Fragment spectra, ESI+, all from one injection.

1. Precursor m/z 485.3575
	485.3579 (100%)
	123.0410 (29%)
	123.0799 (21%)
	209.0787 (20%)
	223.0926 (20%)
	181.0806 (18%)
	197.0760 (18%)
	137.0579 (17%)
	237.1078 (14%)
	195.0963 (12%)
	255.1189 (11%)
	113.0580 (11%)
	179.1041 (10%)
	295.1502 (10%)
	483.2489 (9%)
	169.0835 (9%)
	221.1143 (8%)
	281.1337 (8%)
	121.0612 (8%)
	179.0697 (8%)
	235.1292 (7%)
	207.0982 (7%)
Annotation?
Best ion formula, uncertain: C31H49O4+. This scan alone may not settle the call. Eluted at 8.7 min.

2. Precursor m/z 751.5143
	751.5141 (100%) precursor
	209.0752 (1%)
	137.0568 (1%)
	123.0405 (1%)
	195.0980 (1%)
	193.0850 (1%)
	197.0755 (1%)
	123.0797 (1%)
	133.0845 (1%) C6H13O3+
	237.1083 (1%)
	335.1819 (1%)
	325.1597 (1%)
	181.0811 (1%)
	177.0862 (1%)
	99.0424 (1%)
	443.2191 (1%)
	211.0888 (1%)
	293.1319 (1%)
	425.2132 (1%)
	387.1920 (1%)
	419.3138 (1%)
	255.1167 (1%)
What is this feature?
Best ion formula, uncertain: C37H76NaO13+. This ion alone may not settle the call. Eluted at 7.6 min.

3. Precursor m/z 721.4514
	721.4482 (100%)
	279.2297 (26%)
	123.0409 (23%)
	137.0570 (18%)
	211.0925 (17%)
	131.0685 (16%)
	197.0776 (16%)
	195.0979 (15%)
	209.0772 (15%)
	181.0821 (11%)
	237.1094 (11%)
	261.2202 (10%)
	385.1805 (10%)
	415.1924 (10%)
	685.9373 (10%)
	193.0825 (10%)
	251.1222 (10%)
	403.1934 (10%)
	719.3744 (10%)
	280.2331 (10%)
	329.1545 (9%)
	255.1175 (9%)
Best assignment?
Formula: undetermined. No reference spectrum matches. Eluted at 8.6 min.

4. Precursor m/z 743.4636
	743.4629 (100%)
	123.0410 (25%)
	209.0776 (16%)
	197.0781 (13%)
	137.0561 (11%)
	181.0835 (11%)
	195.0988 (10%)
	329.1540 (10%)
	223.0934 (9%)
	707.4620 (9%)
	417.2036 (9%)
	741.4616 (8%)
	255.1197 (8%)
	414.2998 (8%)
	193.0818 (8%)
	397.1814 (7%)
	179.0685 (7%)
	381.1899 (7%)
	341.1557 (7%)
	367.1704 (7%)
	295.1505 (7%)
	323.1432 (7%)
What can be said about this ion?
Tentative formulas, best first: C41H68NaO10+ (100% of fragment height). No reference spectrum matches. Eluted at 8.6 min.

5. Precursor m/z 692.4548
	279.2301 (100%) C18H31O2+
	103.0387 (47%) C4H7O3+
	291.2300 (43%) C19H31O2+
	247.2042 (24%) C17H27O+
	692.4515 (18%) precursor
	133.0869 (16%) C6H13O3+
	280.2322 (16%)
	261.2194 (13%) C18H29O+
	688.9269 (13%)
	131.0690 (13%) C6H11O3+
	165.0902 (12%) C10H13O2+
	689.4244 (12%)
	329.1559 (11%)
	255.1176 (10%) C20H15+
	175.0936 (10%)
	87.0437 (10%) C4H7O2+
	97.0646 (10%) C6H9O+
	177.1121 (10%) C8H17O4+
	195.0977 (9%)
	147.0643 (9%) C6H11O4+
	237.1097 (9%) C13H17O4+
	137.0573 (9%)
What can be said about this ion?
Likely formula C35H62O12 ([M+NH4]+, ion C35H66NO12+). This scan alone may not settle the call. Eluted at 7.6 min.
Ranked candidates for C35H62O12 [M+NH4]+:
CCCCCCCCCc1ccc(OCCOCCOCCOCCOCCOCCOCCOCCOCCOCC(=O)O)cc1, p=0.39
CCC(C)CCC(CC)c1ccc(OCCOCCOCCOCCOCCOCCOCCOCCOCCOCC(=O)O)cc1, p=0.05
something else, p=0.56

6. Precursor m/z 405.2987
	151.0747 (100%) C9H11O2+
	152.0776 (13%)
	191.1069 (11%) C12H15O2+
	123.0801 (5%)
	177.0915 (3%)
	95.0861 (3%)
	205.1217 (2%)
	123.0404 (2%)
	387.2869 (2%)
	255.1176 (1%)
	197.0796 (1%)
	137.0564 (1%)
	403.2778 (1%)
	192.1093 (1%)
	137.1313 (1%)
	115.0750 (1%)
	121.1003 (1%)
	178.0979 (1%)
	97.0649 (1%)
	124.0831 (1%)
Which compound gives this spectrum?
[M+H]+ of C25H40O4; a weak lead is 11'-Carboxy-gamma-chromanol, Cc1c(O)cc2c(c1C)OC(C)(CCCC(C)CCCC(C)CCC(=O)O)CC2 or something close to it. Eluted at 8.0 min.
Ranked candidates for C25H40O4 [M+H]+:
11'-Carboxy-gamma-chromanol, Cc1c(O)cc2c(c1C)OC(C)(CCCC(C)CCCC(C)CCC(=O)O)CC2, p=0.49
something else, p=0.51

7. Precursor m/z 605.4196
	605.4203 (100%) precursor
	209.0756 (6%)
	123.0408 (6%)
	181.0832 (5%)
	123.0788 (5%)
	197.0788 (4%)
	168.0649 (4%)
	137.0558 (4%)
	267.1204 (4%)
	255.1160 (4%)
	307.1497 (3%)
	211.0929 (3%)
	311.1457 (3%)
	329.1623 (3%)
	309.1278 (3%)
	139.0763 (3%) C8H11O2+
	603.3738 (3%)
	291.2285 (3%)
	99.0442 (3%) C5H7O2+
	184.0455 (2%)
	177.1246 (2%)
	103.0385 (2%) C4H7O3+
Best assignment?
[M+Na]+ of C30H62O10; probably Polidocanol, CCCCCCCCCCCCOCCOCCOCCOCCOCCOCCOCCOCCOCCO or a near isomer. This ion alone may not settle the call. Eluted at 7.4 min.

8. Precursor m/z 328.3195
	310.3090 (100%) C20H40NO+
	311.2947 (72%) C20H39O2+
	95.0843 (36%) C7H11+
	183.0614 (24%)
	123.0799 (21%)
	312.2957 (19%)
	328.3195 (16%) precursor
	62.0611 (14%) C2H8NO+
	71.0854 (14%) C5H11+
	123.0427 (14%)
	109.1025 (13%) C8H13+
	85.1009 (13%) C6H13+
	121.1013 (12%) C9H13+
	197.0756 (11%)
	181.0839 (10%)
	121.0614 (10%)
	96.0887 (10%)
	137.0954 (10%) C9H13O+
	83.0865 (9%) C6H11+
	81.0728 (9%)
	255.1178 (9%)
	139.0748 (9%)
What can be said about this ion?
[M+H]+ of C20H41NO2; a weak lead is NAE 18:0, CCCCCCCCCCCCCCCCCC(=O)NCCO or something close to it. Eluted at 8.6 min.
Ranked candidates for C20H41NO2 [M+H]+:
NAE 18:0, CCCCCCCCCCCCCCCCCC(=O)NCCO, p=0.58
something else, p=0.42

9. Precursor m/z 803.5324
	413.2604 (100%) C24H38NaO4+
	414.2643 (22%)
	415.2760 (11%) C24H40NaO4+
	408.3049 (8%)
	373.2707 (8%)
	355.2573 (7%) C22H36NaO2+
	357.2718 (6%) C22H38NaO2+
	356.2593 (5%)
	410.2593 (5%)
	409.3089 (4%)
	415.1916 (4%)
	123.0378 (3%)
	197.0764 (3%)
	97.0630 (3%)
	374.2723 (3%)
	337.2452 (2%)
	181.0803 (2%)
	223.0917 (2%)
	329.1517 (2%)
	413.1754 (2%)
	311.1448 (2%)
	295.1471 (2%)
Which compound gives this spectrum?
Best ion formula, uncertain: C48H76NaO8+. This scan alone may not settle the call. Eluted at 6.5 min.

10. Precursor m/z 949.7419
	457.3639 (100%) C30H49O3+
	439.3539 (42%) C30H47O2+
	458.3669 (32%)
	421.3438 (22%) C30H45O+
	440.3577 (15%)
	219.1722 (9%) C15H23O+
	263.1988 (9%) C17H27O2+
	422.3466 (8%)
	399.3230 (7%) C27H43O2+
	193.1571 (7%) C13H21O+
	207.1726 (6%) C14H23O+
	189.1625 (6%) C14H21+
	203.1780 (5%) C15H23+
	195.1727 (5%) C13H23O+
	459.3707 (5%)
	135.1150 (4%) C10H15+
	291.2294 (4%) C19H31O2+
	409.3434 (4%)
	427.3549 (4%)
	201.1618 (4%)
	191.1776 (4%)
	245.1882 (4%)
Annotation?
Best ion formula, uncertain: C60H101O8+. Eluted at 6.9 min.

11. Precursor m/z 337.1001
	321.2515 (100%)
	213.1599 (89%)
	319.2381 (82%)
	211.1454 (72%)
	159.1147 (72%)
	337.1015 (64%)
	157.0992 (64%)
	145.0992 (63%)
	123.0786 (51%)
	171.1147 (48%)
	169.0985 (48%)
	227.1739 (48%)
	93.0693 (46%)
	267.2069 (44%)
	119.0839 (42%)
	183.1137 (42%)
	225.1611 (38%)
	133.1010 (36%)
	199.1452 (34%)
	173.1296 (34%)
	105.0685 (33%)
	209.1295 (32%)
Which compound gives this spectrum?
Best ion formula, uncertain: C18H18NaO5+. This scan alone may not settle the call. Eluted at 6.5 min.

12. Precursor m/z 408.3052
	355.2589 (100%) C24H35O2+
	337.2486 (57%) C24H33O+
	356.2621 (21%)
	373.2676 (17%)
	357.2729 (15%)
	319.2372 (15%)
	338.2517 (14%)
	213.1606 (13%)
	147.1150 (8%) C11H15+
	159.1156 (8%) C12H15+
	285.2185 (8%)
	135.1151 (7%) C10H15+
	229.1558 (7%)
	133.1003 (6%) C10H13+
	211.1448 (6%)
	199.1448 (6%)
	161.1307 (6%) C12H17+
	157.0994 (6%) C12H13+
	107.0842 (6%) C8H11+
	121.0995 (6%) C9H13+
	145.0993 (6%) C11H13+
	247.1644 (6%)
What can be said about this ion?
[M+NH4]+ of C24H38O4; a weak lead is 7alpha-hydroxy-3-oxo-5beta-cholan-24-oate, CC(CCC(=O)O)C1CCC2C3C(O)CC4CC(=O)CCC4(C)C3CCC12C or something close to it. Eluted at 6.5 min.
Ranked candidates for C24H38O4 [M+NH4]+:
Apocholic acid, CC(CCC(=O)O)C1CCC2=C3CCC4CC(O)CCC4(C)C3CC(O)C21C, p=0.30
7alpha-hydroxy-3-oxo-5beta-cholan-24-oate, CC(CCC(=O)O)C1CCC2C3C(O)CC4CC(=O)CCC4(C)C3CCC12C, p=0.12
something else, p=0.58

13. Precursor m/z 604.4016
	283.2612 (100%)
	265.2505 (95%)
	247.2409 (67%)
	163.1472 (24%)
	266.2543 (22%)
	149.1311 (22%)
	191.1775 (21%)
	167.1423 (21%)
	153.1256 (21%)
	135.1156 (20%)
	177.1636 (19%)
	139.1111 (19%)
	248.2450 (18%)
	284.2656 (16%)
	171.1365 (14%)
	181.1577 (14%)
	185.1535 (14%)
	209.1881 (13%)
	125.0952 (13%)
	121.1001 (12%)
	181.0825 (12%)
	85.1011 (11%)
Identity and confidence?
Fragments with one fitting formula: 85.1011 C6H13+. Formula: undetermined. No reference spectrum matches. Eluted at 7.6 min.

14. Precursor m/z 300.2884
	282.2777 (100%) C18H36NO+
	283.2644 (72%) C18H35O2+
	298.3463 (50%)
	95.0852 (32%) C7H11+
	109.1007 (24%) C8H13+
	81.0701 (11%) C6H9+
	62.0625 (11%)
	85.1018 (10%) C6H13+
	123.0794 (10%)
	123.1157 (9%) C9H15+
	71.0859 (8%) C5H11+
	284.2637 (7%)
	109.0641 (7%) C7H9O+
	107.0847 (6%) C8H11+
	133.1009 (5%) C10H13+
	111.0806 (5%) C7H11O+
	239.2367 (5%) C16H31O+
	145.1028 (5%)
	285.2646 (4%)
	119.0846 (4%)
	67.0552 (4%)
	83.0849 (3%)
What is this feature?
[M+H]+ of C18H37NO2; probably Palmitoylethanolamide, CCCCCCCCCCCCCCCC(=O)NCCO or a near isomer. Eluted at 7.9 min.
Ranked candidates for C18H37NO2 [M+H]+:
Palmitoylethanolamide, CCCCCCCCCCCCCCCC(=O)NCCO, p=0.40
N-(3-hydroxypropyl)pentadecanamide, CCCCCCCCCCCCCCC(=O)NCCCO, p=0.15
N-(2-hydroxypropyl)pentadecanamide, CCCCCCCCCCCCCCC(=O)NCC(C)O, p=0.08
something else, p=0.37

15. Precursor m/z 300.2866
	282.2761 (100%) C18H36NO+
	264.2650 (54%) C18H34N+
	252.2661 (50%) C17H34N+
	95.0850 (19%) C7H11+
	109.1000 (17%) C8H13+
	123.0785 (13%)
	107.0826 (11%)
	79.0538 (11%) C6H7+
	137.0931 (10%)
	113.0584 (10%) C6H9O2+
	265.2711 (10%)
	93.0688 (10%) C7H9+
	283.2767 (10%)
	96.0882 (8%)
	83.0861 (8%) C6H11+
	111.0437 (8%)
	139.1113 (7%) C9H15O+
	121.1021 (6%) C9H13+
	123.1152 (6%) C9H15+
	253.2683 (6%)
	81.0682 (5%) C6H9+
	165.0882 (5%)
Which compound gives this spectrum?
Best ion formula, uncertain: C18H38NO2+. This scan alone may not settle the call. Eluted at 6.7 min.

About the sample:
Source: Homo sapiens
Acquired on: maXis
Extract: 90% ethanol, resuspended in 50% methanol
Method: C18 RP-UHPLC, positive ESI, Bruker maXis Impact HD
Material: feces (swab extract)
Title: feeding study
